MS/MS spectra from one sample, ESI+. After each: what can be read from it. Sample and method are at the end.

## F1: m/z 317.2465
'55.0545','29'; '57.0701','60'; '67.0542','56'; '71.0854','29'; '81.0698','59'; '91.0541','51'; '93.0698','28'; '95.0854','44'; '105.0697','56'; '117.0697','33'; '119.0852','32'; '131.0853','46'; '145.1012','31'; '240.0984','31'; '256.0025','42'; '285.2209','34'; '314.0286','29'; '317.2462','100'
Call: Losses from the precursor: CH4O to 285.2209. By mass alone: 145.1012 C11H13+, 131.0853 C10H11+, 119.0852 C9H11+, 117.0697 C9H9+, 105.0697 C8H9+, 95.0854 C7H11+, 93.0698 C7H9+, 91.0541 C7H7+, 81.0698 C6H9+, 71.0854 C5H11+, 67.0542 C5H7+, 57.0701 C4H9+, 55.0545 C4H7+. tR 191 s.

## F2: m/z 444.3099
'67.0542','9' [C5H7+]; '81.0697','10' [C6H9+]; '85.0282','13' [C4H5O2+]; '91.0540','16' [C7H7+]; '95.0853','7' [C7H11+]; '119.0489','21' [C8H7O+]; '123.0438','24' [C7H7O2+]; '136.0755','100' [C8H10NO+]; '147.0437','10' [C9H7O2+]; '165.0543','44' [C9H9O3+]; '182.0809','76' [C9H12NO3+]; '398.3046','4'
Call: A weak lead: FA 18:2 amide of tyrosine, C27H41NO4, [M+H]+. Confidence 0.59. tR 185 s.

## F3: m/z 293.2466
'55.0544','12' [C4H7+]; '67.0542','94' [C5H7+]; '69.0698','10' [C5H9+]; '79.0541','15' [C6H7+]; '81.0697','100' [C6H9+]; '91.0541','7' [C7H7+]; '93.0697','17' [C7H9+]; '95.0853','91' [C7H11+]; '107.0852','11' [C8H11+]; '109.1010','33' [C8H13+]; '121.1010','10' [C9H13+]; '123.1165','16' [C9H15+]; '131.0853','8' [C10H11+]; '135.1164','7' [C10H15+]; '137.1323','11' [C10H17+]; '243.2101','10' [C18H27+ loss of CH6O2]; '261.2205','9' [C18H29O+ loss of CH4O]; '293.2463','23' [C19H33O2+ (precursor)]
Call: A weak lead: FA 18:3 methyl ester, C19H32O2, [M+H]+. Confidence 0.84. tR 189 s.

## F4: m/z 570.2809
'60.0445','21' [C2H6NO+]; '60.0809','17' [C3H10N+]; '67.0542','39' [C5H7+]; '79.0541','35' [C6H7+]; '81.0697','26' [C6H9+]; '86.0962','57' [C5H12N+]; '88.0391','76' [C3H6NO2+]; '91.0540','47' [C7H7+]; '93.0697','29' [C7H9+]; '98.9840','55' [H4O4P+]; '104.1068','93' [C5H14NO+]; '105.0697','26' [C8H9+]; '106.0496','33' [C3H8NO3+]; '119.0852','16' [C9H11+]; '124.9996','32' [C2H6O4P+]; '131.0852','17' [C10H11+]; '184.0730','100' [C5H15NO4P+]; '385.2728','65' [C25H37O3+]
Call: A weak lead: LPS 22:6, C28H44NO9P, [M+H]+. Confidence 0.63. tR 188 s.

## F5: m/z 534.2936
'60.0809','5' [C3H10N+]; '71.0729','6'; '86.0963','34' [C5H12N+]; '104.1068','100' [C5H14NO+]; '124.9997','5'; '184.0731','9'; '475.2210','21' [C21H41KO7P+ loss of C3H9N]; '534.2961','13' [C24H50KNO7P+ (precursor)]
Call: A weak lead: LPC 16:0, C24H50NO7P, [M+K]+. Confidence 0.55. tR 191 s.

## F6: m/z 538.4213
'60.0809','15' [C3H10N+]; '71.0729','5'; '86.0962','38' [C5H12N+]; '98.9840','3'; '104.1068','100' [C5H14NO+]; '124.9996','22' [C2H6O4P+]; '184.0730','44' [C5H15NO4P+]; '538.4179','13' [C28H61NO6P+ (precursor)]
Call: Likely formula C28H60NO6P ([M+H]+, ion C28H61NO6P+). Class: Glycerophospholipids. Confidence 0.88. tR 195 s.

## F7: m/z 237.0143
'61.0108','41' [C2H5S+]; '86.0057','43' [C3H4NS+]; '152.0161','100' [C7H6NOS+ loss of C3H3NS]; '164.0160','6' [C8H6NOS+ loss of C2H3NS]; '177.0114','54' [C8H5N2OS+ loss of C2H4S]; '191.0271','19' [C9H7N2OS+ loss of CH2S]; '193.9726','22'; '237.0148','82' [C10H9N2OS2+ (precursor)]
Call: [M+H]+ of C10H8N2OS2; best candidate, uncertain: 2-(4,5-dihydro-1,3-thiazol-2-yl)-1,3-benzothiazol-6-ol, Oc1ccc2nc(C3=NCCS3)sc2c1. Class: Benzothiazoles. Confidence 0.51. tR 190 s.
Candidates for C10H8N2OS2 [M+H]+, with the chance of each: 2-(4,5-dihydro-1,3-thiazol-2-yl)-1,3-benzothiazol-6-ol, Oc1ccc2nc(C3=NCCS3)sc2c1 0.51 | 2-(4,5-dihydro-1,3-thiazol-2-yl)-1,2-benzothiazol-3-one, O=c1c2ccccc2sn1C1=NCCS1 0.04 | 2-(4,5-dihydro-1,3-thiazol-2-yl)-1,3-benzothiazol-4-ol, Oc1cccc2sc(C3=NCCS3)nc12 0.04 | other 0.41

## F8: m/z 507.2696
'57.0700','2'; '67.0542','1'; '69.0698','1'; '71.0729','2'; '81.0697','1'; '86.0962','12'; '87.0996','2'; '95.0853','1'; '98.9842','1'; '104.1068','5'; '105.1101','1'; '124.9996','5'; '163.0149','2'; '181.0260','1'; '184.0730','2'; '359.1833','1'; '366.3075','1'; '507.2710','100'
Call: By mass alone: 104.1068 C5H14NO+, 95.0853 C7H11+, 86.0962 C5H12N+, 81.0697 C6H9+, 69.0698 C5H9+, 67.0542 C5H7+, 57.0700 C4H9+. tR 195 s.

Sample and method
Species: Mus musculus
Mass spectrometer: Q Exactive
Method: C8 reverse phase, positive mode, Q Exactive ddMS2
Material: small intestine tissue
Setting: jejunum
Treatment: uninfected control
Health: healthy
Time: 89 days post infection
Distance from anus: 25 cm
Study: Mice GIMap Small-Intestine Positive
MassIVE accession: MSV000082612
